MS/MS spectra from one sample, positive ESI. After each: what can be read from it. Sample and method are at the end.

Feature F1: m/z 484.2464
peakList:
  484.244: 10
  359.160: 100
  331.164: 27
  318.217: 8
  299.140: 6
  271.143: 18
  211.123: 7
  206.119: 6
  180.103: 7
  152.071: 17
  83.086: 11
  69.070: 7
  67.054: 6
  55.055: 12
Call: Likely formula C26H33N3O6 ([M+H]+, ion C26H34N3O6+). Eluted at 312 s.
Assigned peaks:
  55.055 = C4H7+
  67.054 = C5H7+
  69.070 = C5H9+
  83.086 = C6H11+
  152.071 = C8H10NO2+
  180.103 = C10H14NO2+
  211.123 = C14H15N2+
  271.143 = C13H21NO5+•
  299.140 = C17H19N2O3+
  318.217 = C18H28N3O2+
  359.160 = C19H23N2O5+
  484.244 = C26H34N3O6+ (precursor)

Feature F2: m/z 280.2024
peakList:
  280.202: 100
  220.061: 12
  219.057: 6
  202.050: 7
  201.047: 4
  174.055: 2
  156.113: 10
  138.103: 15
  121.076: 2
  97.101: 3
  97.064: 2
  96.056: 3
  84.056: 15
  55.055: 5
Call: Low-mass fragments fit 156.113 C7H14N3O+, 138.103 C7H12N3+, 121.076 C7H9N2+, 97.101 C7H13+, 96.056 C4H6N3+, 84.056 C3H6N3+, 55.055 C4H7+. No confident formula. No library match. Eluted at 289 s.

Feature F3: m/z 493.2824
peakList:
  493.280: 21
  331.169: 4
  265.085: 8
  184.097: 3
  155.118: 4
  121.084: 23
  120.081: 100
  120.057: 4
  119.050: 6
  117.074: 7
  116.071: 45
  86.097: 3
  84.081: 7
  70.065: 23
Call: Tentative composition C28H37N4O4+. The call may need more than this one scan. Eluted at 298 s.
Structure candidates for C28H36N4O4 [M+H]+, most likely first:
  O=C1C2c3cc(ccc3OC2c2ccc(O)cc2)C2CC(O)=NCCCN1CCCCNCCCN2, p=0.27
  O=C1CC2NCCCNCCCCN(CCCN1)C(=O)C=Cc1ccc(O)c(c1)Oc1ccc2cc1, p=0.04
  other, p=0.69
Assigned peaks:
  70.065 = C4H8N+
  84.081 = C5H10N+
  116.071 = C5H10NO2+
  119.050 = C8H7O+
  120.081 = C8H10N+
  155.118 = C8H15N2O+
  331.169 = C23H23O2+
  493.280 = C28H37N4O4+ (precursor)

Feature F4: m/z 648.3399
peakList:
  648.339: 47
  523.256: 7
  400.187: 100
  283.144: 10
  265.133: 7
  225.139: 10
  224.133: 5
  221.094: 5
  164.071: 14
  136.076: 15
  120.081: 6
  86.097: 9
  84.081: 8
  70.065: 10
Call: Low-mass fragments fit 136.076 C8H10NO+, 120.081 C8H10N+, 86.097 C5H12N+, 84.081 C5H10N+, 70.065 C4H8N+. Commonly read as 136.076 (tyrosine immonium), though other structures fit. No confident formula. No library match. Eluted at 280 s.

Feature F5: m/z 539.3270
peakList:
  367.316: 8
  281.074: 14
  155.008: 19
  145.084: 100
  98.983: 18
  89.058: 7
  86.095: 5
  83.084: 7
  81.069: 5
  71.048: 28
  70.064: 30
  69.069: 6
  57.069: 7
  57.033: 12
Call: Low-mass fragments fit 57.069 C4H9+, 57.033 C3H5O+. No confident formula. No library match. Eluted at 504 s.

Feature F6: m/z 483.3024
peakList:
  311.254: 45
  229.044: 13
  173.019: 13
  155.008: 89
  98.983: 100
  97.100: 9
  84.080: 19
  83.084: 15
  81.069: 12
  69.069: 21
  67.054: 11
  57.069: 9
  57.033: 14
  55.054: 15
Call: Low-mass fragments fit 67.054 C5H7+, 57.069 C4H9+, 57.033 C3H5O+, 55.054 C4H7+. No confident formula. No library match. Eluted at 389 s.

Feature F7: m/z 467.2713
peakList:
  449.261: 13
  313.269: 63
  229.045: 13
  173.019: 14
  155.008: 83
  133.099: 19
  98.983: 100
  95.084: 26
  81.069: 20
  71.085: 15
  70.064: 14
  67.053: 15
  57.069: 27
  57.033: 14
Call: Losses from the precursor: H2O to 449.261. Low-mass fragments fit 57.069 C4H9+, 57.033 C3H5O+. No confident formula. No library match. Eluted at 503 s.

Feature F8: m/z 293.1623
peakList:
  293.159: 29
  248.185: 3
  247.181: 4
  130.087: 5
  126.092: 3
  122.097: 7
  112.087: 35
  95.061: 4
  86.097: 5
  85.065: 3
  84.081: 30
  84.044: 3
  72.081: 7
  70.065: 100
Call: Low-mass fragments fit 122.097 C8H12N+, 112.087 C5H10N3+, 86.097 C5H12N+, 84.081 C5H10N+, 72.081 C4H10N+, 70.065 C4H8N+. Commonly read as 84.081 (lysine or pipecolate immonium), 70.065 (proline immonium), though other structures fit. Tentative formulas, best first: C14H21N4O3+ (87% of fragment height). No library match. Eluted at 174 s.

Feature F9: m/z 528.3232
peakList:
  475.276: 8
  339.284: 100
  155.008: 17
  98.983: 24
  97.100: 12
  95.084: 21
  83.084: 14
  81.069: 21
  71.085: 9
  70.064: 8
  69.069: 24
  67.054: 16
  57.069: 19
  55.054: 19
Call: Low-mass fragments fit 57.069 C4H9+, 55.054 C4H7+. No confident formula. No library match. Eluted at 463 s.

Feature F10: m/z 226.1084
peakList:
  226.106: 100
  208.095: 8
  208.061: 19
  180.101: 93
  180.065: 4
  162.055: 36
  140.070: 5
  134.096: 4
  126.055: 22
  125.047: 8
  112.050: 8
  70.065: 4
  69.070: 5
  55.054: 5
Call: Low-mass fragments fit 126.055 C6H8NO2+, 69.070 C5H9+, 55.054 C4H7+. No confident formula. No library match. Eluted at 197 s.

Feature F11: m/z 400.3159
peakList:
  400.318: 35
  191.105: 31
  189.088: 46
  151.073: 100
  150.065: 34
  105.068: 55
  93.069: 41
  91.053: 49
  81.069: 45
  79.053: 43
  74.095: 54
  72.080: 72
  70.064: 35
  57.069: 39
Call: Low-mass fragments fit 57.069 C4H9+. No confident formula. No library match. Eluted at 454 s.

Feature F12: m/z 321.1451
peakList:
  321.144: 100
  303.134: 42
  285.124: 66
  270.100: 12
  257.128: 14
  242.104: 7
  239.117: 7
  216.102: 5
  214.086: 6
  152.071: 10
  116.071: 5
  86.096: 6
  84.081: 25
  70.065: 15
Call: Tentative composition C16H21N2O5+. The call may need more than this one scan. Eluted at 182 s.
Assigned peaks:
  70.065 = C4H8N+
  84.081 = C5H10N+
  86.096 = C5H12N+
  116.071 = C5H10NO2+
  152.071 = C8H10NO2+
  214.086 = C13H12NO2+
  216.102 = C13H14NO2+
  239.117 = C15H15N2O+
  242.104 = C14H14N2O2+•
  257.128 = C15H17N2O2+
  270.100 = C15H14N2O3+•
  285.124 = C16H17N2O3+
  303.134 = C16H19N2O4+
  321.144 = C16H21N2O5+ (precursor)

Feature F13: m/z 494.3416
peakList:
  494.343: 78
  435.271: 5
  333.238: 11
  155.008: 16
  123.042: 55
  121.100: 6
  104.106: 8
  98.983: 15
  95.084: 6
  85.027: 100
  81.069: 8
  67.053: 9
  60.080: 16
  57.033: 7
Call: Low-mass fragments fit 60.080 C3H10N+, 57.033 C3H5O+. No confident formula. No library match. Eluted at 363 s.

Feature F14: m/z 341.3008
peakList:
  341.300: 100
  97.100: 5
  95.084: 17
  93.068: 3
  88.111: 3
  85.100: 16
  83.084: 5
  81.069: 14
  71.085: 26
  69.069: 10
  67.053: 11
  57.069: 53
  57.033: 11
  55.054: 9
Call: Low-mass fragments fit 57.069 C4H9+, 57.033 C3H5O+, 55.054 C4H7+. No confident formula. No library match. Eluted at 448 s.

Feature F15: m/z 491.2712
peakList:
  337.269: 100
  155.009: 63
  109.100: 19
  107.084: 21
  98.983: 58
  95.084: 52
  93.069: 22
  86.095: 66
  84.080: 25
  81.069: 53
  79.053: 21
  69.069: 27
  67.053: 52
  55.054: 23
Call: Low-mass fragments fit 55.054 C4H7+. No confident formula. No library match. Eluted at 354 s.

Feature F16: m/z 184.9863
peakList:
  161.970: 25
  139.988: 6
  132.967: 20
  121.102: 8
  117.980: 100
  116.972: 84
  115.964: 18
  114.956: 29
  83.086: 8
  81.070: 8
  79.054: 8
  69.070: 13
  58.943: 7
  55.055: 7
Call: Likely inorganic or metal-containing ion. Eluted at 123 s.

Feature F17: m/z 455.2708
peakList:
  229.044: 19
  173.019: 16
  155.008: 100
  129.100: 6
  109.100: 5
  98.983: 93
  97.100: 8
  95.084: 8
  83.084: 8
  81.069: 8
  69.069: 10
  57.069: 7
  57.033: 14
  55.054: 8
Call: Low-mass fragments fit 57.069 C4H9+, 57.033 C3H5O+, 55.054 C4H7+. No confident formula. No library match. Eluted at 410 s.

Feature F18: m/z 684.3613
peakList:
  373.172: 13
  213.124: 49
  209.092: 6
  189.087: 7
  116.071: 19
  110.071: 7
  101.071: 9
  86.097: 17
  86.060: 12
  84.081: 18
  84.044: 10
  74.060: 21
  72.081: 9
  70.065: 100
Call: Likely formula C30H49N7O11 ([M+H]+, ion C30H50N7O11+). Eluted at 225 s.
Structure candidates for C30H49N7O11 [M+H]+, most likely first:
  CC(=O)NC(C(=O)NC(C(=O)NC(CCC(N)=O)C(=O)NC(C(=O)N1CCCC1C(=O)N1CCCC1C(=O)O)C(C)C)C(C)O)C(C)O (in silico), p=0.20
  other, p=0.80
Assigned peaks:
  70.065 = C4H8N+
  72.081 = C4H10N+
  74.060 = C3H8NO+
  84.044 = C4H6NO+
  84.081 = C5H10N+
  86.060 = C4H8NO+
  86.097 = C5H12N+
  101.071 = C4H9N2O+
  110.071 = C5H8N3+
  116.071 = C5H10NO2+
  189.087 = C7H13N2O4+
  209.092 = C10H13N2O3+
  213.124 = C10H17N2O3+

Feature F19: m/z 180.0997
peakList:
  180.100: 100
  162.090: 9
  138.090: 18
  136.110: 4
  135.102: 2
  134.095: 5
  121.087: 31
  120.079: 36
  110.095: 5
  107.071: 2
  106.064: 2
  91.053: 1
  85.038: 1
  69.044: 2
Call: Losses from the precursor: H2O to 162.090, C2H2O to 138.090, CH2O2 to 134.095, C2H4O2 to 120.079. Low-mass fragments fit 135.102 C6H15O3+. No confident formula. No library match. Eluted at 362 s.

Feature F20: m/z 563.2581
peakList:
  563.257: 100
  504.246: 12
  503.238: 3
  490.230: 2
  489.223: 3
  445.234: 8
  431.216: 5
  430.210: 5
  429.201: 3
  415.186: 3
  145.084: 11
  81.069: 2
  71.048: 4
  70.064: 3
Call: Losses from the precursor: C5H8O4 to 431.216. No confident formula. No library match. Eluted at 493 s.

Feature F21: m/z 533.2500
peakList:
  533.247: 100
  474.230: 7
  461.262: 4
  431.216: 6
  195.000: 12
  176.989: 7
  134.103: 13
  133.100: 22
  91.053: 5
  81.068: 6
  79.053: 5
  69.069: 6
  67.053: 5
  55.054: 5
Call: Low-mass fragments fit 55.054 C4H7+. No confident formula. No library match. Eluted at 520 s.

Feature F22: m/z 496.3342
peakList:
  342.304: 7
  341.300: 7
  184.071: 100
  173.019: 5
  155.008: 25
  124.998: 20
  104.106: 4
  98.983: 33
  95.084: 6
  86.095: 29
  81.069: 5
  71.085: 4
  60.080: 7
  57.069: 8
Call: Low-mass fragments fit 60.080 C3H10N+, 57.069 C4H9+. No confident formula. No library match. Eluted at 443 s.

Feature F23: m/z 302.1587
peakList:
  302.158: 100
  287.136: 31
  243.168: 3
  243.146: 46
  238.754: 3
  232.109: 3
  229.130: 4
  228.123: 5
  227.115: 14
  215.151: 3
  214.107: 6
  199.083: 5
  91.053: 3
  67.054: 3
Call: Low-mass fragments fit 67.054 C5H7+. No confident formula. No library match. Eluted at 335 s.

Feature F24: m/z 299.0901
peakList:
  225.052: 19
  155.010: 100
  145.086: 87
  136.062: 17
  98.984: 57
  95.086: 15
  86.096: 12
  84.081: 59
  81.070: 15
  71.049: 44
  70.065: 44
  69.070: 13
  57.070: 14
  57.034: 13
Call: Low-mass fragments fit 145.086 C7H13O3+, 95.086 C7H11+, 86.096 C5H12N+, 84.081 C5H10N+, 81.070 C6H9+, 71.049 C4H7O+, 70.065 C4H8N+, 69.070 C5H9+, 57.070 C4H9+, 57.034 C3H5O+. Commonly read as 84.081 (lysine or pipecolate immonium), 70.065 (proline immonium), though other structures fit. No confident formula. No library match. Eluted at 174 s.

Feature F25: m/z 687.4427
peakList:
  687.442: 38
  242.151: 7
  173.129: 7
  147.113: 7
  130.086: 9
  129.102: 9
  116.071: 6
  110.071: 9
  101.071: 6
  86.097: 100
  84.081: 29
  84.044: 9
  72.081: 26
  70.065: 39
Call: Tentative composition C31H59N8O9+. Eluted at 209 s.
Assigned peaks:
  70.065 = C4H8N+
  72.081 = C4H10N+
  84.044 = C4H6NO+
  84.081 = C5H10N+
  86.097 = C5H12N+
  101.071 = C4H9N2O+
  110.071 = C5H8N3+
  116.071 = C5H10NO2+
  129.102 = C6H13N2O+
  130.086 = C6H12NO2+
  147.113 = C6H15N2O2+
  173.129 = C8H17N2O2+
  242.151 = C11H20N3O3+
  687.442 = C31H59N8O9+ (precursor)

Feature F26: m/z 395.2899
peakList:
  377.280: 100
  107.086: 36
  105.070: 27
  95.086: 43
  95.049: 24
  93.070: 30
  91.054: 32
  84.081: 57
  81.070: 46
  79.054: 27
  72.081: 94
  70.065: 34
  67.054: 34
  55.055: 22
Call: Tentative formulas, best first: C22H39N2O4+ (100% of fragment height). The first would be C22H38N2O4 as [M+H]+. Under C22H39N2O4+: peaks explained: 377.280 C22H37N2O3+, 107.086 C8H11+, 105.070 C8H9+, 95.086 C7H11+, 95.049 C6H7O+, 93.070 C7H9+, 91.054 C7H7+, 84.081 C5H10N+, 81.070 C6H9+, 79.054 C6H7+, 72.081 C4H10N+, 70.065 C4H8N+, 67.054 C5H7+, 55.055 C4H7+. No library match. Eluted at 268 s.

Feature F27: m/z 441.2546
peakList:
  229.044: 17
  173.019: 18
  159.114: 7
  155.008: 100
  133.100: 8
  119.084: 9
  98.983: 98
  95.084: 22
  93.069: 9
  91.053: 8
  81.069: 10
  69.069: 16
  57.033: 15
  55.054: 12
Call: Low-mass fragments fit 57.033 C3H5O+, 55.054 C4H7+. No confident formula. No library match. Eluted at 361 s.

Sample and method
Organism or sample type: Mus musculus
Instrument: Q Exactive
Strain: C57BL/6J
Material: feces
Method: Q Exactive
Title: Hyperglycemic Gut Antibiotic Resilience
Keywords: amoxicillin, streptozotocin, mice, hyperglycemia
